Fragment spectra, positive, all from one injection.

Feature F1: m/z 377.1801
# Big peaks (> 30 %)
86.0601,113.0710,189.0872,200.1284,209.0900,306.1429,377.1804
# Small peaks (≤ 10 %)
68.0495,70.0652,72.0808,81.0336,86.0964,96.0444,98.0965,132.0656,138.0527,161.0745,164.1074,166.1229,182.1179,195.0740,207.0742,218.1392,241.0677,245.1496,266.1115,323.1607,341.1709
Tentatively CC(N)C(=O)N1CCCC1C(=O)NC(C)C(=O)N1CCCC1C(=O)O or a related isomer (C16H26N4O5, [M+Na]+). This ion alone may not settle the call. Confidence 0.67. Observed at 80 s.
Fragment ions: m/z 68.0495 C4H6N+; m/z 86.0601 C4H8NO+; m/z 86.0964 C5H12N+; m/z 113.0710 C5H9N2O+; m/z 132.0656 C5H10NO3+; m/z 164.1074 C10H14NO+; m/z 189.0872 C7H13N2O4+; m/z 200.1284 C10H18NO3+; m/z 209.0900 C8H14N2NaO3+; m/z 266.1115 C10H17N3NaO4+; m/z 306.1429 C13H21N3NaO4+ (C3H5NO lost); m/z 323.1607 C16H23N2O5+ (H3N2Na lost); m/z 377.1804 C16H26N4NaO5+ (precursor)

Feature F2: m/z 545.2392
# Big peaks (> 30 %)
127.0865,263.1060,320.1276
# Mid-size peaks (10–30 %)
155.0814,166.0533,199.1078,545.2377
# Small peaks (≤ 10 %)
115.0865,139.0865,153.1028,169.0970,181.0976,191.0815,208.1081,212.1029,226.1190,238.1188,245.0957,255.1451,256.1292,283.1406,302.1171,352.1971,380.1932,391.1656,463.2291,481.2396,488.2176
Fragments with one fitting formula: 155.0814 C7H11N2O2+, 127.0865 C6H11N2O+. Observed at 81 s.

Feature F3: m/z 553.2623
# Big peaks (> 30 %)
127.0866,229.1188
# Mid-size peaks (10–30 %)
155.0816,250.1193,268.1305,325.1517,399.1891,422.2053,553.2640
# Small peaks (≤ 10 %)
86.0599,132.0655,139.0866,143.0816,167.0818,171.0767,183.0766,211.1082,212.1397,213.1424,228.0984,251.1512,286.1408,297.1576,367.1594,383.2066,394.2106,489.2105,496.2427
Tentatively NCC(=O)N1CCCC1C(=O)N1CC(O)CC1C(=O)NCC(=O)N1CCCC1C(=O)N1CC(O)CC1C(=O)O or a related isomer (C24H36N6O9, [M+H]+). Confidence 0.55. Observed at 82 s.
Fragment ions: m/z 86.0599 C4H8NO+; m/z 127.0866 C6H11N2O+; m/z 132.0655 C5H10NO3+; m/z 155.0816 C7H11N2O2+; m/z 171.0767 C7H11N2O3+; m/z 250.1193 C12H16N3O3+; m/z 268.1305 C14H20O5+•; m/z 286.1408 C12H20N3O5+; m/z 325.1517 C14H21N4O5+; m/z 553.2640 C24H37N6O9+ (precursor)
Candidates for C24H36N6O9 [M+H]+, with the chance of each: NCC(=O)N1CCCC1C(=O)N1CC(O)CC1C(=O)NCC(=O)N1CCCC1C(=O)N1CC(O)CC1C(=O)O, p=55%; not listed, p=45%

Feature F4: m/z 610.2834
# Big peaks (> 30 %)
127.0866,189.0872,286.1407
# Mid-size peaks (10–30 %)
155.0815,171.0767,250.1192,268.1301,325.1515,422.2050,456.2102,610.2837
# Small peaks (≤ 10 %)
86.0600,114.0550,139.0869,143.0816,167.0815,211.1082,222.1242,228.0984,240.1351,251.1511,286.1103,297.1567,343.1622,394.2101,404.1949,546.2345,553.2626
Tentatively NCC(=O)N1CCCC1C(=O)N1CC(O)CC1C(=O)NCC(=O)N1CCCC1C(=O)N1CC(O)CC1C(=O)NCC(=O)O or a related isomer (C26H39N7O10, [M+H]+). Confidence 0.62. Observed at 82 s.
Fragment ions: m/z 86.0600 C4H8NO+; m/z 127.0866 C6H11N2O+; m/z 155.0815 C7H11N2O2+; m/z 171.0767 C7H11N2O3+; m/z 189.0872 C7H13N2O4+; m/z 250.1192 C12H16N3O3+; m/z 325.1515 C14H21N4O5+; m/z 456.2102 C19H30N5O8+; m/z 553.2626 C24H37N6O9+ (C2H3NO lost); m/z 610.2837 C26H40N7O10+ (precursor)
Candidates for C26H39N7O10 [M+H]+, with the chance of each: NCC(=O)N1CCCC1C(=O)N1CC(O)CC1C(=O)NCC(=O)N1CCCC1C(=O)N1CC(O)CC1C(=O)NCC(=O)O, p=62%; not listed, p=38%

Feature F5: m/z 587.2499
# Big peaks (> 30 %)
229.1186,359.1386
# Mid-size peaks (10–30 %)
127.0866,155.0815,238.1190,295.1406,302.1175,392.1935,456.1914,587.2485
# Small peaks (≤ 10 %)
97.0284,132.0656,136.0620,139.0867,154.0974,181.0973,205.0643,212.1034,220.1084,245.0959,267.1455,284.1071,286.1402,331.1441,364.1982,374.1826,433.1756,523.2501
Fragments with one fitting formula: 155.0815 C7H11N2O2+, 136.0620 C5H6N5+, 132.0656 C5H10NO3+, 127.0866 C6H11N2O+, 97.0284 C5H5O2+. Observed at 83 s.

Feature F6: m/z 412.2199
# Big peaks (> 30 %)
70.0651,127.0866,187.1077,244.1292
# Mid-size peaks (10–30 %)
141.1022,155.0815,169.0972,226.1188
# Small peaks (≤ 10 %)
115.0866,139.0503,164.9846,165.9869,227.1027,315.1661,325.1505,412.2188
Ion C18H30N5O6+, likely [M+H]+ of C18H29N5O6; structure open. Class: Polypeptides. Confidence 0.84. Observed at 83 s.
Fragment ions: m/z 70.0651 C4H8N+; m/z 127.0866 C6H11N2O+; m/z 141.1022 C7H13N2O+; m/z 155.0815 C7H11N2O2+; m/z 169.0972 C8H13N2O2+; m/z 187.1077 C8H15N2O3+; m/z 226.1188 C10H16N3O3+; m/z 244.1292 C10H18N3O4+; m/z 325.1505 C14H21N4O5+ (C4H9NO lost); m/z 412.2188 C18H30N5O6+ (precursor)
Candidates for C18H29N5O6 [M+H]+, with the chance of each: CC(NC(=O)C1CCCN1C(=O)CNC(=O)C(C)NC(=O)C1CCCN1)C(=O)O (in silico), p=14%; not listed, p=86%

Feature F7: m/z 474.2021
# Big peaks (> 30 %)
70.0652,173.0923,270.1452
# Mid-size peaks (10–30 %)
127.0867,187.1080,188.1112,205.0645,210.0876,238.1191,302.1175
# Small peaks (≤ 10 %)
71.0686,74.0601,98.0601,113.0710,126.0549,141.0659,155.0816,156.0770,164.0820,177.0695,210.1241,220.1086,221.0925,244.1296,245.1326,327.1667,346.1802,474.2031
Fragments with one fitting formula: 173.0923 C7H13N2O3+, 155.0816 C7H11N2O2+, 127.0867 C6H11N2O+, 70.0652 C4H8N+. Tentative formulas, best first: C19H32N5O7S+ (score 0.16, explains 100%). Observed at 83 s.

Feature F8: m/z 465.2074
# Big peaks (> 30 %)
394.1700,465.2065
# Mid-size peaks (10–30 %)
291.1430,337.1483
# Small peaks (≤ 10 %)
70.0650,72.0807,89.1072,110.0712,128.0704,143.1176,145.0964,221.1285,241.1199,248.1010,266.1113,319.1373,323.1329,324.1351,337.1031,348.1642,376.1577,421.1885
Ion C18H30N6NaO7+, likely [M+Na]+ of C18H30N6O7; structure open. Class: Polypeptides. This ion alone may not settle the call. Confidence 0.76. Observed at 83 s.
Fragment ions: m/z 72.0807 C4H10N+; m/z 266.1113 C10H17N3NaO4+; m/z 323.1329 C12H20N4NaO5+; m/z 337.1483 C13H22N4NaO5+; m/z 348.1642 C14H23N5NaO4+; m/z 394.1700 C15H25N5NaO6+ (C3H5NO lost); m/z 465.2065 C18H30N6NaO7+ (precursor)

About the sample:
Organism or sample type: Burkholderia
Mass spectrometer: Orbitrap ID-X
Preparation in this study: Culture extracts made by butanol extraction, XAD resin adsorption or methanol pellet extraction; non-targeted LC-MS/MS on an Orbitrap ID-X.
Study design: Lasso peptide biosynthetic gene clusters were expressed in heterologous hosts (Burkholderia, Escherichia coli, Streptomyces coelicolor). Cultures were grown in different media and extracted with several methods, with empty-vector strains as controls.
Sample: method: Orbitrap ID-X LC-MS/MS; extract: butanol; medium: 2S4G
Project: Non-targeted LC-MS/MS of culture extract of heterologous lasso peptide production strains
Accession: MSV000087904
